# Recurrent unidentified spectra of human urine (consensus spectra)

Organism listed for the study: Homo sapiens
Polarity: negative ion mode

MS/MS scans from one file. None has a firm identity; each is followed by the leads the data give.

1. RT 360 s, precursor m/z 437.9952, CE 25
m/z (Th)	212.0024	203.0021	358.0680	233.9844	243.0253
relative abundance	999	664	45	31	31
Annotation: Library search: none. No formula scored well.

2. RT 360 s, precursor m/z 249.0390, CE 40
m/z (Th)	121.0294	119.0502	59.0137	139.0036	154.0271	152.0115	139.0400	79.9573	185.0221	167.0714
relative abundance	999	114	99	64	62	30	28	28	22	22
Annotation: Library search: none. Ranked ion formulas (unconfirmed): C12H9O6- (score 0.57, explains 87%). If C12H9O6-: assigned ions: 121.0294 C7H5O2-, 119.0502 C8H7O-, 59.0137 C2H3O2-.

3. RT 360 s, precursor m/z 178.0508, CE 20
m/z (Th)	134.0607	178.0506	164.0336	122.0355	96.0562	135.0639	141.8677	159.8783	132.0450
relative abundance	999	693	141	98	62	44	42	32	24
label	C8H8NO- (loss of CO2)	precursor	-	-	-	-	-	-	-
Annotation: Composition C9H8NO3-; not identified further. This scan alone may not settle the call. (p = 0.92)

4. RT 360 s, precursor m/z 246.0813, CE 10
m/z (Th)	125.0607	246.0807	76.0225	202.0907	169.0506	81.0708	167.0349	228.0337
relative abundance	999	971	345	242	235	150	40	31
label	C7H9O2-	precursor	C2H6NS-	C9H16NO2S- (loss of CO2)	C8H9O4- (loss of C2H7NS)	C6H9-	-	-
Annotation: Composition C10H16NO4S-; not identified further. This scan alone may not settle the call. (p = 0.92)

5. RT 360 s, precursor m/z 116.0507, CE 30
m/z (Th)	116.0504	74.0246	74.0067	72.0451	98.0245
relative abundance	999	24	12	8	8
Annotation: Tentative composition C8H6N-.

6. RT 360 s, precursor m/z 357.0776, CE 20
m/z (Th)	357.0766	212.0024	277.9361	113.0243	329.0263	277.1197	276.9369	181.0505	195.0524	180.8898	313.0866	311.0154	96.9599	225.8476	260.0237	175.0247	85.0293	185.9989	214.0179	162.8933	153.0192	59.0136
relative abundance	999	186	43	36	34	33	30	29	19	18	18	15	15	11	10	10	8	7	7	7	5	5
label	precursor	C8H6NO4S-	-	C5H5O3-	-	C14H17N2O4- (loss of SO3)	-	C9H9O4-	C6H11O7-	-	C13H17N2O5S- (loss of CO2)	-	HO4S-	-	C9H10NO6S- (loss of C5H7NO)	C6H7O6-	C4H5O2-	-	-	-	-	-
Annotation: Likely formula C14H18N2O7S ([M-H]-, ion C14H17N2O7S-). This scan alone may not settle the call. (p = 0.93)

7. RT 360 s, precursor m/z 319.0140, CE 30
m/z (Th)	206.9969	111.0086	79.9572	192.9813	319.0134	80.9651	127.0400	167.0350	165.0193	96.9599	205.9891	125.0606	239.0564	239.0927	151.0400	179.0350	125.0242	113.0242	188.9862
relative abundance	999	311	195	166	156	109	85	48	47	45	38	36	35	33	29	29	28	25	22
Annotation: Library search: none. Ranked ion formulas (unconfirmed): C11H11O9S- (score 0.67, explains 97%). Top candidate: [M-H]- of C11H12O9S. If C11H11O9S-: main product ions: 206.9969 C6H7O6S-, 192.9813 C5H5O6S-, 167.0350 C8H7O4-, 165.0193 C8H5O4-, 127.0400 C6H7O3-, 111.0086 C5H3O3-, 96.9599 HO4S-, 80.9651 HO3S-.

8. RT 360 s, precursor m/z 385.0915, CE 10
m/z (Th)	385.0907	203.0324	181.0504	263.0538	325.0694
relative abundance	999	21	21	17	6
label	precursor	C9H8NaO4-	C9H9O4-	C11H12NaO6-	C16H14NaO6- (loss of C2H4O2)
Annotation: Tentative composition C18H18NaO8-. This ion alone may not settle the call. (p = 0.90)

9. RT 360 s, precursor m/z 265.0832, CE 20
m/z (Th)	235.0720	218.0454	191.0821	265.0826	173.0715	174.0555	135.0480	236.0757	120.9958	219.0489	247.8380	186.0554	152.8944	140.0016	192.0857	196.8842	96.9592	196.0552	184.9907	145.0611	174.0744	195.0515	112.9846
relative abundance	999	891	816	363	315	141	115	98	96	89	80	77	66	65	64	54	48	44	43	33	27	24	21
label	C11H11N2O4- (loss of CH2O)	C11H8NO4- (loss of CH5NO)	C10H11N2O2- (loss of C2H2O3)	precursor	C10H9N2O- (loss of C2H4O4)	C10H8NO2- (loss of C2H5NO3)	-	-	-	-	-	C11H8NO2- (loss of CH5NO3)	-	-	-	-	-	-	-	-	-	-	-
Annotation: Tentative composition C12H13N2O5-. (p = 0.84)

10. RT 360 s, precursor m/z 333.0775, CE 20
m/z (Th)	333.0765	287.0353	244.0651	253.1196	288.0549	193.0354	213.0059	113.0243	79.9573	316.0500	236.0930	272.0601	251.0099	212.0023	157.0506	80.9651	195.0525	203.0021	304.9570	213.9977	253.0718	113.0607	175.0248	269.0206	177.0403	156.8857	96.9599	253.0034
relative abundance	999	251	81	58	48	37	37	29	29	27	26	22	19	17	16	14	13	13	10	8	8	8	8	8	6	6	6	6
label	precursor	C10H11N2O6S- (loss of C2H6O)	C10H14NO4S- (loss of C2H3NO3)	C12H17N2O4- (loss of SO3)	C11H14NO6S- (loss of CH3NO)	C6H9O7-	C5H9O7S-	C5H5O3-	-	C12H14NO7S- (loss of NH3)	C12H14NO4- (loss of H3NO3S)	C11H14NO5S- (loss of CH3NO2)	-	C8H6NO4S-	C7H9O4-	HO3S-	C6H11O7-	C7H7O5S-	-	-	-	-	-	-	-	-	-	-
Annotation: Tentative composition C12H17N2O7S-. (p = 0.53)

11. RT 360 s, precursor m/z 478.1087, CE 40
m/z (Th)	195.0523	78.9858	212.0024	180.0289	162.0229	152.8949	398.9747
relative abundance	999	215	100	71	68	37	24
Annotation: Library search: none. Ranked ion formulas (unconfirmed): C24H20N3O6S- (score 0.12, explains 81%).

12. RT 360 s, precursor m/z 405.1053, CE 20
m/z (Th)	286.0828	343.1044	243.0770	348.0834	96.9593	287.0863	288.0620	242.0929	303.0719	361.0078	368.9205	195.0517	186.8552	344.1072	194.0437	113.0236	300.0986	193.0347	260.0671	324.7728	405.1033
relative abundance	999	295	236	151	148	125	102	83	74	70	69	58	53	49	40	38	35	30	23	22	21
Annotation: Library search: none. Ranked ion formulas (unconfirmed): C17H17N4O8- (score 0.12, explains 76%).

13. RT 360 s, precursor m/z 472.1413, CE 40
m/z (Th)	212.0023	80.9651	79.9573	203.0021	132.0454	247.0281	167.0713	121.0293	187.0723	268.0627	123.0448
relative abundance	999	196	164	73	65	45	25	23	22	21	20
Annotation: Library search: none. Ranked ion formulas (unconfirmed): C19H26N3O9S- (score 0.11, explains 97%).

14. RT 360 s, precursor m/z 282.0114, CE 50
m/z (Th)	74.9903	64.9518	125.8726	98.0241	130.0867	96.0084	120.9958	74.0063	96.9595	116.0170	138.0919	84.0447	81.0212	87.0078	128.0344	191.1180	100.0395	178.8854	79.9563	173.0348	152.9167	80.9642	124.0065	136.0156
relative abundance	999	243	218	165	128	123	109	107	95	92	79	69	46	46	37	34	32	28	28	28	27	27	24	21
label	C2H3OS-	HS2-	-	C4H4NO2-	C6H12NO2-	C4H2NO2-	C3H5O3S-	C2H4NS-	HO4S-	C4H6NOS-	C8H12NO-	C4H6NO-	-	C3H3O3-	-	-	-	-	-	-	-	-	-	-
Annotation: Likely formula C8H13NO6S2 ([M-H]-, ion C8H12NO6S2-). Likely class: Carboxylic acids and derivatives. (p = 0.80).
Chance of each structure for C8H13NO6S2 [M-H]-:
  CC(=O)NC(CSSCC(O)C(=O)O)C(=O)O (in silico), p=13%
  something else, p=87%

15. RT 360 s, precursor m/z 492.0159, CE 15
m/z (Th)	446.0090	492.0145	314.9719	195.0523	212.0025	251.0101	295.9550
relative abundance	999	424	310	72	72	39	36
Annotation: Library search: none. Ranked ion formulas (unconfirmed): C11H15N3O17P- (score 0.10, explains 100%). Losses from the precursor: CH2O2 to 446.0090.
